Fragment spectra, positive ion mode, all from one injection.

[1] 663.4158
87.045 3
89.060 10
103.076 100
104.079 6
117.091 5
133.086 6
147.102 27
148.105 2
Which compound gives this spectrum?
Tentatively COCCOCCOCCOCCOCCOCCOCCOCCOCCOCCOCCOCCOCCOCCOC (C30H62O15, [M+H]+). Class: Organooxygen compounds. Estimated probability 0.61. Eluted at 197 s.
Ranked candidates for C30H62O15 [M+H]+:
  COCCOCCOCCOCCOCCOCCOCCOCCOCCOCCOCCOCCOCCOCCOC 0.61
  something else 0.39

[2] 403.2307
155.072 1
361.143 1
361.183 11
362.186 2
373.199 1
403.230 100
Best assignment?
Mass differences fit C3H6 to 361.183. Best ion formula, uncertain: C18H36NaO8+. Estimated probability 0.57. Eluted at 199 s.
Ranked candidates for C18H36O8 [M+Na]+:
  C=CCOCCOCCOCCOCCOCCOCCOCCOC 0.13
  something else 0.87

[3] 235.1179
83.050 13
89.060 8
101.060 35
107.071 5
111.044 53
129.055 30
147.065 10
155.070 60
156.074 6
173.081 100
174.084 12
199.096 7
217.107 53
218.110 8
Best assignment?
Mass differences fit H2O to 217.107. [M+H]+ of C10H18O6; a weak lead is 6-[2-(2-hydroxyethoxy)ethoxy]-6-oxohexanoic acid, O=C(O)CCCCC(=O)OCCOCCO or something close to it. Class: Hydroxy acids and derivatives. Estimated probability 0.51. Eluted at 199 s.
Ranked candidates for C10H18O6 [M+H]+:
  6-[2-(2-hydroxyethoxy)ethoxy]-6-oxohexanoic acid, O=C(O)CCCCC(=O)OCCOCCO 0.33
  bis(2-hydroxyethyl) hexanedioate, O=C(CCCCC(=O)OCCO)OCCO 0.18
  something else 0.49

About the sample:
Organism: Homo sapiens
Mass spectrometer: Q Exactive
Study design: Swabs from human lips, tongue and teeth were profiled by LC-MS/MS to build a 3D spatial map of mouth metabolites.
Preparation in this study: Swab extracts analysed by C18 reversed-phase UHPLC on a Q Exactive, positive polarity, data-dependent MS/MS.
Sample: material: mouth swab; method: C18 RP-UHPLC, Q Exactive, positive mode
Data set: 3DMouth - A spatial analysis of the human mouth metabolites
Tags: Human, Swab, Mouth, Teeth
